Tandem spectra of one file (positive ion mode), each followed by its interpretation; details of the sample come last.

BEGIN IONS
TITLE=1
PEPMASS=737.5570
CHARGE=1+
98.015 5
109.101 7 C8H13+
112.103 4
146.982 8
155.010 20 C3H8O5P+
184.073 100 C5H15NO4P+
185.077 36
186.077 17
188.966 4
211.036 7 C6H12O6P+
251.983 5
270.270 5
376.813 7
401.242 5
501.140 5
559.279 5
595.960 5
END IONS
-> Likely the lipid SM 37:5;O2 (C42H77N2O6P, [M+H]+). Confidence 0.75. Eluted at 57.7 min.

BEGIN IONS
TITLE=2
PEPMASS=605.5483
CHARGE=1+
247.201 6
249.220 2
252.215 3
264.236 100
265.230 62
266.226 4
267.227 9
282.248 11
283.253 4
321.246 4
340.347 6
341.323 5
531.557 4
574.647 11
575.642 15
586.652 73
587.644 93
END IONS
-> Composition C39H73O4+; not identified further. A better scan would help confirm this. Much of the strong signal is not assigned to this ion. Eluted at 57.8 min.

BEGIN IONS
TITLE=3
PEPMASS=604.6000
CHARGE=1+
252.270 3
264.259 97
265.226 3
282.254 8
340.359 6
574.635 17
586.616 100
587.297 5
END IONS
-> Reads as inorganic or metal-containing ion. Confidence 0.80. Eluted at 57.9 min.

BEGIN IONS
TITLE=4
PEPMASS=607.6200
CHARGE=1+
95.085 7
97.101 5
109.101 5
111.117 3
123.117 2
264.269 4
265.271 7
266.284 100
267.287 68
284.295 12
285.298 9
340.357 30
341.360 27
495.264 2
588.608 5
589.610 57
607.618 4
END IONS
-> Ion formula probably C40H80NO2+. What was isolated is the M+1 isotope of that ion. Eluted at 58.1 min.

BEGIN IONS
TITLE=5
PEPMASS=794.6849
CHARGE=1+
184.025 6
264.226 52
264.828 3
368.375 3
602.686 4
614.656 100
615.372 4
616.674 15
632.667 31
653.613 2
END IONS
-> Ion formula probably C48H92NO7+. Eluted at 58.1 min.

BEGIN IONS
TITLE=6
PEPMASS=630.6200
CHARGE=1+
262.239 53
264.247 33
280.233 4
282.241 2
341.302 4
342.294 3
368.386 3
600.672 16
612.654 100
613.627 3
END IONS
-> Composition C42H80NO2+; not identified further. A better scan would help confirm this. Much of the strong signal is not assigned to this ion. Eluted at 58.3 min.

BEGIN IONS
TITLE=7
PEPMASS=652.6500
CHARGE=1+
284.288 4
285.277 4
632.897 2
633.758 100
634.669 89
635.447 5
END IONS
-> Ion formula probably C42H84NO3+. What was isolated is the M+2 isotope of that ion. Eluted at 58.5 min.

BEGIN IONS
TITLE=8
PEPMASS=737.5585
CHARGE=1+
91.053 5
95.086 7 C7H11+
97.092 6
146.982 10
155.010 17 C3H8O5P+
184.073 100 C5H15NO4P+
185.077 25
186.077 22
211.036 12 C6H12O6P+
211.893 5
255.839 5
267.782 6
442.331 6 C28H44NO3+
473.657 6
END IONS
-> Likely the lipid SM 37:5;O2 (C42H77N2O6P, [M+H]+). Confidence 0.76. Eluted at 59.0 min.

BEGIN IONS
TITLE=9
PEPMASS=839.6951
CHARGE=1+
146.982 92 C2H5NaO4P+
184.073 24
185.076 2
292.300 2
616.638 3
634.648 27 C42H84NO2+
655.617 13
656.630 100 C42H83NNaO2+
780.623 9 C44H88NNaO6P+ (loss of C3H9N)
839.701 16 precursor
END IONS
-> Likely formula C47H97N2O6P ([M+Na]+, ion C47H97N2NaO6P+). Likely class: Sphingolipids. Confidence 0.74. Eluted at 59.2 min.

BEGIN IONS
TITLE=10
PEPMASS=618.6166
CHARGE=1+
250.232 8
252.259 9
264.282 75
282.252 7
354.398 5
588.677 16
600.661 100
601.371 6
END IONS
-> Reads as inorganic or metal-containing ion. Confidence 0.80. Eluted at 59.4 min.

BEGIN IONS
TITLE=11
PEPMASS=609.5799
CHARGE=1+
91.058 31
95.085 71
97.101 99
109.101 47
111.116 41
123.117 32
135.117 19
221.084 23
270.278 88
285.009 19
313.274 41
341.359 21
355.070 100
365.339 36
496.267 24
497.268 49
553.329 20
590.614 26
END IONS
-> Ion formula probably C39H77O4+. Eluted at 59.6 min.

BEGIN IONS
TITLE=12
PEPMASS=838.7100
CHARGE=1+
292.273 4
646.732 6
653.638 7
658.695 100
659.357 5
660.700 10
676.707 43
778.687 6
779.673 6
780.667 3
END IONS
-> Composition C50H96NO8+; not identified further. A better scan would help confirm this. Eluted at 59.9 min.

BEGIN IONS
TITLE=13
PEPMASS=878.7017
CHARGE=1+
146.982 4
184.073 42 C5H15NO4P+
673.648 1
695.630 1
819.623 2 C49H88O7P+ (loss of C3H9N)
878.704 100 precursor
END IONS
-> Ion formula probably C52H97NO7P+. A better scan would help confirm this. Confidence 0.54. Eluted at 60.1 min.

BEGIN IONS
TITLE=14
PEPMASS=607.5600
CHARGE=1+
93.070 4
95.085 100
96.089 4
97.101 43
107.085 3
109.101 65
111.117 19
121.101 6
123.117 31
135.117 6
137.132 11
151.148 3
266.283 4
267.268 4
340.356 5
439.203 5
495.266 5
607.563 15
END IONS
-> By mass alone: 137.132 C10H17+, 135.117 C10H15+, 123.117 C9H15+, 121.101 C9H13+, 111.117 C8H15+, 109.101 C8H13+, 97.101 C7H13+, 95.085 C7H11+. Eluted at 60.2 min.

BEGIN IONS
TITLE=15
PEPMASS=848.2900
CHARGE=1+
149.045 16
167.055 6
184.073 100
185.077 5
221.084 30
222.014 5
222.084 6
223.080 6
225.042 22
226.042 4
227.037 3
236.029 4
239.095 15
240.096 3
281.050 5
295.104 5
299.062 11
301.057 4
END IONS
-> Reads as siloxane background ion. Confidence 0.95. Eluted at 60.6 min.

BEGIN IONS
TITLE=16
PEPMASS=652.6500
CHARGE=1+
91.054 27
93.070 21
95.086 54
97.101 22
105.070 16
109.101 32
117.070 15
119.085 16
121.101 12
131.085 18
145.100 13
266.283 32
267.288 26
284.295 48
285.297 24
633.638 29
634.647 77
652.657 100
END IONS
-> By mass alone: 131.085 C10H11+, 121.101 C9H13+, 119.085 C9H11+, 117.070 C9H9+, 109.101 C8H13+, 105.070 C8H9+, 97.101 C7H13+, 95.086 C7H11+, 93.070 C7H9+, 91.054 C7H7+. Eluted at 60.9 min.

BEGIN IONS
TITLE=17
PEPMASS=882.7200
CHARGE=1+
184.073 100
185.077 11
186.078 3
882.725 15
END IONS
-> Likely the lipid PC O-44:4 (C52H98NO7P, [M+H]+). What was isolated is the M+2 isotope of that ion. Confidence 0.77. Eluted at 61.0 min.

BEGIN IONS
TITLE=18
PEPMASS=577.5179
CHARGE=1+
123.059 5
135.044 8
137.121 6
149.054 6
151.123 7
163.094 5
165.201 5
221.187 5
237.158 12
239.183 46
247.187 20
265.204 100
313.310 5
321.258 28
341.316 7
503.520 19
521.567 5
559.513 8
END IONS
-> Ion formula probably C37H69O4+. Much of the strong signal is not assigned to this ion. Eluted at 61.5 min.

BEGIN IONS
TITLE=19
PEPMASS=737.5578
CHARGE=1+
95.086 6 C7H11+
109.101 10 C8H13+
115.960 7
146.981 9
155.010 38 C3H8O5P+
184.073 100 C5H15NO4P+
185.077 29
186.077 19
211.036 20 C6H12O6P+
214.136 5
268.805 5
293.228 6
311.236 16
333.075 5
384.962 6
526.090 6
625.003 5
681.527 11
END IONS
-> Likely the lipid SM 37:5;O2 (C42H77N2O6P, [M+H]+). Confidence 0.74. Eluted at 61.7 min.

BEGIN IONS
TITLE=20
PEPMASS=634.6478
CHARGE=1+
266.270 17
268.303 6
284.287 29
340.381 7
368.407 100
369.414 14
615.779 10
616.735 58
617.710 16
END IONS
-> Composition C42H84NO2+; not identified further. A better scan would help confirm this. Eluted at 61.9 min.

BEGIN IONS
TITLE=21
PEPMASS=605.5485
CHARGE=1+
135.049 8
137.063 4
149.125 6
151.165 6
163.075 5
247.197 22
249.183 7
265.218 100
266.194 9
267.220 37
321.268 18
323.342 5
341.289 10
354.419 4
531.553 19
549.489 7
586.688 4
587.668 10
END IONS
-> Composition C39H73O4+; not identified further. A better scan would help confirm this. Eluted at 62.1 min.

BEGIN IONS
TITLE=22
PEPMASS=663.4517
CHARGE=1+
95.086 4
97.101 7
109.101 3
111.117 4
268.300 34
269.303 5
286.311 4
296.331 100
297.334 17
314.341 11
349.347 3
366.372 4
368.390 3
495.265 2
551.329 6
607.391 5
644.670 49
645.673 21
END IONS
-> Composition C42H64O4P+; not identified further. A better scan would help confirm this. Much of the strong signal is not assigned to this ion. Eluted at 62.2 min.

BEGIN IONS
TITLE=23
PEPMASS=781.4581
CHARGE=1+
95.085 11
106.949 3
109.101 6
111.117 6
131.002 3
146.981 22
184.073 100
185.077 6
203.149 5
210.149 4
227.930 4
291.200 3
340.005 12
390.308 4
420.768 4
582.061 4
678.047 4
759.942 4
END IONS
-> By mass alone: 111.117 C8H15+, 109.101 C8H13+, 95.085 C7H11+. Eluted at 62.3 min.

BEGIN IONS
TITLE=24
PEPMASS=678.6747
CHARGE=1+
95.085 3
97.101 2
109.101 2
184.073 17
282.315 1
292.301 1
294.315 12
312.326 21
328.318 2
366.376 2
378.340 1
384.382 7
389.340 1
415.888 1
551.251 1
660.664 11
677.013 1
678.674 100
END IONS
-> Precursor loses H2O to 660.664. By mass alone: 109.101 C8H13+, 97.101 C7H13+, 95.085 C7H11+. Eluted at 63.1 min.

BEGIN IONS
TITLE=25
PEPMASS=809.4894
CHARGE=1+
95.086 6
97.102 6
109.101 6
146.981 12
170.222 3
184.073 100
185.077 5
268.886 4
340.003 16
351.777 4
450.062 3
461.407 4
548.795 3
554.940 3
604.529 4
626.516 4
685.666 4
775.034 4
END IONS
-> By mass alone: 109.101 C8H13+, 97.102 C7H13+, 95.086 C7H11+. Eluted at 63.4 min.

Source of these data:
Organism: Homo sapiens
MS platform: LTQ Orbitrap Velos
Preparation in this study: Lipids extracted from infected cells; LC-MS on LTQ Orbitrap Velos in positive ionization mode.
Strain: 2B4
Material: cells
Dose: MOI 5
Time: 72 h post-infection
Method: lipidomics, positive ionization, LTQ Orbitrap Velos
Treatment: icSARS-CoV infection
Project: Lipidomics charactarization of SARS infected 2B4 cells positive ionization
